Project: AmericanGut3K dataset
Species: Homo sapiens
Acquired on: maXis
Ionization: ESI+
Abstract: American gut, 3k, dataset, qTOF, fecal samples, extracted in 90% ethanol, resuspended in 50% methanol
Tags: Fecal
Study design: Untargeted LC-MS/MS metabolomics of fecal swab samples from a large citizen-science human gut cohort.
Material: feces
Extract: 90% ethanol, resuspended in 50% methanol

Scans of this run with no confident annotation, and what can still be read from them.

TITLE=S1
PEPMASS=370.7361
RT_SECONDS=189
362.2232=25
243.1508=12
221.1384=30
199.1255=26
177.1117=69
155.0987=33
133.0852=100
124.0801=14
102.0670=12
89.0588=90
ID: By mass alone: 89.0588 C4H9O2+.

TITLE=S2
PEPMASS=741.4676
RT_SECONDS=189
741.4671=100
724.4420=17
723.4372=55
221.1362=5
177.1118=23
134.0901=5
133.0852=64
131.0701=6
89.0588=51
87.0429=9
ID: Ranked ion formulas (unconfirmed): C42H65N2O9+ 0.22. By mass alone: 89.0588 C4H9O2+, 87.0429 C4H7O2+.

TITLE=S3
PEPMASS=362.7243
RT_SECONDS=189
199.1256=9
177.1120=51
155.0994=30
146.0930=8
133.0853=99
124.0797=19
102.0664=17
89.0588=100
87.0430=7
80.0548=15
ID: By mass alone: 89.0588 C4H9O2+, 87.0430 C4H7O2+.

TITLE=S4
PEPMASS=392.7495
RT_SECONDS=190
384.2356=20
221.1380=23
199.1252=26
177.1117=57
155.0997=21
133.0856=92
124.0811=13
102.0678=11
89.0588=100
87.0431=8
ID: By mass alone: 89.0588 C4H9O2+, 87.0431 C4H7O2+.

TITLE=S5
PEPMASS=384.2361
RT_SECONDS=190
221.1381=17 "C10H21O5+"
199.1261=14
177.1112=50
155.0992=31
146.0936=16
133.0854=93 "C6H13O3+"
124.0796=18
102.0667=22
89.0589=100 "C4H9O2+"
80.0538=14
ID: Tentative composition C20H34NO6+. This scan alone may not settle the call.

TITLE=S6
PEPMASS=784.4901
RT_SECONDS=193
784.4905=100 "C34H74NO18+ precursor"
769.4676=1
768.4682=5
767.4630=12 "C34H71O18+ (loss of NH3)"
221.1371=2 "C10H21O5+ (piece *CCOCCOCCOCCOCCO)"
177.1118=6
133.0851=17 "C6H13O3+ (piece *CCOCCOCCO)"
131.0697=1 "C6H11O3+"
89.0589=14 "C4H9O2+ (piece *CCOCCO)"
87.0438=1 "C4H7O2+"
ID: [M+NH4]+ of C34H70O18, probably HO-PEG17-OH, OCCOCCOCCOCCOCCOCCOCCOCCOCCOCCOCCOCCOCCOCCOCCOCCOCCO.
Possible structures for C34H70O18 [M+NH4]+ (probability): HO-PEG17-OH, OCCOCCOCCOCCOCCOCCOCCOCCOCCOCCOCCOCCOCCOCCOCCOCCOCCO: 81%; something else: 19%

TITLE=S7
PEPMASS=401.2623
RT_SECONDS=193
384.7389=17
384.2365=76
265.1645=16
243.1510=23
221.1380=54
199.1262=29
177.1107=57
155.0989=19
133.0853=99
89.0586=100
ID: Ranked ion formulas (unconfirmed): C20H37N2O6+ 0.42. Mass differences fit NH3 to 384.2365. By mass alone: 89.0586 C4H9O2+.

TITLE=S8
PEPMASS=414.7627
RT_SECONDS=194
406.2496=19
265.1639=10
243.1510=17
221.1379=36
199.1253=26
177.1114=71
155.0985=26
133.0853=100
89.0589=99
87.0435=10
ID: By mass alone: 89.0589 C4H9O2+, 87.0435 C4H7O2+.

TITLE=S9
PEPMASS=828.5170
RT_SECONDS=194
828.5171=100 "C36H78NO19+ precursor"
812.4947=6
811.4909=9 "C36H75O19+ (loss of NH3)"
177.1117=12
175.0956=2 "C8H15O4+"
133.0849=31 "C6H13O3+"
131.0700=2 "C6H11O3+"
90.0623=2
89.0589=24 "C4H9O2+"
87.0428=3
ID: [M+NH4]+ of C36H74O19; best candidate, uncertain: OCCOCCOCCOCCOCCOCCOCCOCCOCCOCCOCCOCCOCCOCCOCCOCCOCCOCCO. Likely class: Organooxygen compounds.
Possible structures for C36H74O19 [M+NH4]+ (probability): OCCOCCOCCOCCOCCOCCOCCOCCOCCOCCOCCOCCOCCOCCOCCOCCOCCOCCO: 66%; something else: 34%

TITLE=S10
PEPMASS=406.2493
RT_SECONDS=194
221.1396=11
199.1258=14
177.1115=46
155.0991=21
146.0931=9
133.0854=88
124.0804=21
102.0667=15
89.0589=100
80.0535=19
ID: By mass alone: 89.0589 C4H9O2+.

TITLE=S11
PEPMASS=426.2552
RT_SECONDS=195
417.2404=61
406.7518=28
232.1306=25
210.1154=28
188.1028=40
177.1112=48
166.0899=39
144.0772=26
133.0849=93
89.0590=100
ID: By mass alone: 89.0590 C4H9O2+.

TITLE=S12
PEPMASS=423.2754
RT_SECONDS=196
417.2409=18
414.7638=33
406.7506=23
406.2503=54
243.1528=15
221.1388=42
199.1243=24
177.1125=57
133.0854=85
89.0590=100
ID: By mass alone: 89.0590 C4H9O2+.

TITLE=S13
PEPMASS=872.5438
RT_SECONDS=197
872.5435=100 "C38H82NO20+ precursor"
856.5200=4
855.5179=7 "C38H79O20+ (loss of NH3)"
221.1375=2 "C10H21O5+"
177.1113=8
134.0884=3
133.0857=29 "C6H13O3+"
131.0710=2 "C6H11O3+"
89.0588=18 "C4H9O2+"
87.0437=3 "C4H7O2+"
ID: [M+NH4]+ of C38H78O20; best candidate, uncertain: OCCOCCOCCOCCOCCOCCOCCOCCOCCOCCOCCOCCOCCOCCOCCOCCOCCOCCOCCO.
Possible structures for C38H78O20 [M+NH4]+ (probability): OCCOCCOCCOCCOCCOCCOCCOCCOCCOCCOCCOCCOCCOCCOCCOCCOCCOCCOCCO: 70%; something else: 30%

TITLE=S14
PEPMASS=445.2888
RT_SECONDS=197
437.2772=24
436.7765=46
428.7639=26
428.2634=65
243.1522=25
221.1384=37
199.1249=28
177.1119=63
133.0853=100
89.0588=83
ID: Mass differences fit NH3 to 428.2634. By mass alone: 89.0588 C4H9O2+.

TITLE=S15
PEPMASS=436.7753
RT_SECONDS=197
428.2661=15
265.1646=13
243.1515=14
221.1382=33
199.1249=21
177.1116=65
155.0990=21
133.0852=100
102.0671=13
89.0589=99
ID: By mass alone: 89.0589 C4H9O2+.

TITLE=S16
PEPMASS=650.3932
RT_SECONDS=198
650.3944=100 "C28H60NO15+ precursor"
648.3227=3
635.3677=3
634.3762=8
633.3712=16 "C28H57O15+ (loss of NH3)"
633.3293=4
177.1114=10
133.0838=4
89.0582=7
87.0432=19 "C4H7O2+"
ID: Tentative composition C28H60NO15+.
Possible structures (probability): COC(=O)CCOCCOCCOCCOCCOCCOCCOCCOCCOCCOCCOCCOCCO as [M+NH4]+: 30%; NOCCOCCOCCOCCOCCOCCOCCOCCOCCOCCOCCOCCOCCOCCO as [M+H]+: 15%; CC(=O)OCCOCCOCCOCCOCCOCCOCCOCCOCCOCCOCCOCCOCCO as [M+NH4]+: 4%; something else: 51%

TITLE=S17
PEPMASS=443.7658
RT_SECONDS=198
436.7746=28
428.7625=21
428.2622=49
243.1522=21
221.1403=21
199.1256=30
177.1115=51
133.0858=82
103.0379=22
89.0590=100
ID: By mass alone: 103.0379 C4H7O3+, 89.0590 C4H9O2+.

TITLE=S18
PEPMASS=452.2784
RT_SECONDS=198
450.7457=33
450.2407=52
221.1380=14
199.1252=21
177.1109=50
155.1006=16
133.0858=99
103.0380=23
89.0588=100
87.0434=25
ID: By mass alone: 103.0380 C4H7O3+, 89.0588 C4H9O2+, 87.0434 C4H7O2+.

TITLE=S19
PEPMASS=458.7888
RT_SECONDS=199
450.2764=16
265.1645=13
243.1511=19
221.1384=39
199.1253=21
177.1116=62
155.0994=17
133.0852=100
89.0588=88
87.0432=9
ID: By mass alone: 89.0588 C4H9O2+, 87.0432 C4H7O2+.

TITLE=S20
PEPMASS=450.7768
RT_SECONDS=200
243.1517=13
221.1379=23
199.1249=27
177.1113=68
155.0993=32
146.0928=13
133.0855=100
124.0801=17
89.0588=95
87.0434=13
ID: By mass alone: 89.0588 C4H9O2+, 87.0434 C4H7O2+.

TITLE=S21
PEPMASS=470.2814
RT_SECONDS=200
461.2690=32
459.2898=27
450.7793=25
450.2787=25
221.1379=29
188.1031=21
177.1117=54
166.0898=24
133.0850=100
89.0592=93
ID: By mass alone: 89.0592 C4H9O2+.

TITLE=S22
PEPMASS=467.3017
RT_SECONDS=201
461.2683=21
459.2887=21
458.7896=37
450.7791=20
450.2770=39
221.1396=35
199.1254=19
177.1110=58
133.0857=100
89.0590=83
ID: Tentative composition C26H43O7+. This scan alone may not settle the call.

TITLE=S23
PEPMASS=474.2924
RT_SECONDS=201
472.7593=16
472.2576=56
465.7755=17
221.1380=26 "C10H21O5+"
199.1240=22
177.1113=66
155.1004=15
133.0856=94 "C6H13O3+"
103.0381=20 "C4H7O3+"
89.0586=100 "C4H9O2+"
ID: Tentative composition C20H44NO11+.

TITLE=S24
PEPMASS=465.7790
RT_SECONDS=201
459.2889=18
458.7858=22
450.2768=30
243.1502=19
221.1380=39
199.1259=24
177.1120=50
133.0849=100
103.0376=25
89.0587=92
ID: By mass alone: 89.0587 C4H9O2+.

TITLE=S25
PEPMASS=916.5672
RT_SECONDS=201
916.5703=100 "C40H86NO21+ precursor"
899.5364=12 "C40H83O21+ (loss of NH3)"
265.1505=5
219.1253=5 "C13H17NO2+•"
177.1114=14
147.0654=6 "C6H11O4+"
133.0866=36 "C6H13O3+ (piece *CCOCCOCCO)"
131.0679=5
89.0603=23 "C4H9O2+ (piece *CCOCCO)"
87.0435=7 "C4H7O2+"
ID: [M+NH4]+ of C40H82O21, probably OCCOCCOCCOCCOCCOCCOCCOCCOCCOCCOCCOCCOCCOCCOCCOCCOCCOCCOCCOCCO. Likely class: Organooxygen compounds.
Possible structures for C40H82O21 [M+NH4]+ (probability): OCCOCCOCCOCCOCCOCCOCCOCCOCCOCCOCCOCCOCCOCCOCCOCCOCCOCCOCCOCCO: 72%; something else: 28%

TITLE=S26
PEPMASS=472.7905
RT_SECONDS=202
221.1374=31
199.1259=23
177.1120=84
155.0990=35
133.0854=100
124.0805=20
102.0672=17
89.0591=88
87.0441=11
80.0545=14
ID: By mass alone: 89.0591 C4H9O2+, 87.0441 C4H7O2+.

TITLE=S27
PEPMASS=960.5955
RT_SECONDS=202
960.5962=100 "C42H90NO22+ precursor"
944.5668=5 "C41H86NO22+ (loss of CH4)"
943.5658=7 "C42H87O22+ (loss of NH3)"
221.1366=4 "C10H21O5+"
177.1112=11
134.0867=3
133.0848=20 "C6H13O3+"
131.0710=4 "C6H11O3+"
89.0588=23 "C4H9O2+"
87.0436=4 "C4H7O2+"
ID: Tentative composition C42H90NO22+. Likely class: Organooxygen compounds.

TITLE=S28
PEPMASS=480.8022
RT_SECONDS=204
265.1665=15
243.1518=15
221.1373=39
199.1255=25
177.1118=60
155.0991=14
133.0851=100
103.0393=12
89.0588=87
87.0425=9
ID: By mass alone: 103.0393 C4H7O3+, 89.0588 C4H9O2+.

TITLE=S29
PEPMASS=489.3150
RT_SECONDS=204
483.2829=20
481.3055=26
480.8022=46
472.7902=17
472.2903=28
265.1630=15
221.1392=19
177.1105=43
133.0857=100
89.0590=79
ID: By mass alone: 89.0590 C4H9O2+.

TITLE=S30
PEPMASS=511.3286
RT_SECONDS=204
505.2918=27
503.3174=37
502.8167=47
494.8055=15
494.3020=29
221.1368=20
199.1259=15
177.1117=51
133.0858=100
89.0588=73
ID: Tentative composition C28H47O8+. This scan alone may not settle the call.

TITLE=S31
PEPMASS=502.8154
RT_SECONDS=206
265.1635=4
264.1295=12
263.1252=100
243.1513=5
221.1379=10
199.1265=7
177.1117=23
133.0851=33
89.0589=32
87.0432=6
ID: By mass alone: 89.0589 C4H9O2+, 87.0432 C4H7O2+.

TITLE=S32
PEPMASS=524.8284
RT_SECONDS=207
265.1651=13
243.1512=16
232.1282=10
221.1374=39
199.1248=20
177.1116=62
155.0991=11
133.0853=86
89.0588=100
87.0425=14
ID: By mass alone: 89.0588 C4H9O2+.

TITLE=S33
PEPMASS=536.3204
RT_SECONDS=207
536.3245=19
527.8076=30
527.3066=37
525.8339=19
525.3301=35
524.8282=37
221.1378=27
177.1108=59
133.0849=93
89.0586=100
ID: By mass alone: 89.0586 C4H9O2+.

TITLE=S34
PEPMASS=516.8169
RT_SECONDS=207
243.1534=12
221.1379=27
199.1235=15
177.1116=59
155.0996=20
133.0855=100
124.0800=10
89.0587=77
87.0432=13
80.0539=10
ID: By mass alone: 89.0587 C4H9O2+, 87.0432 C4H7O2+.
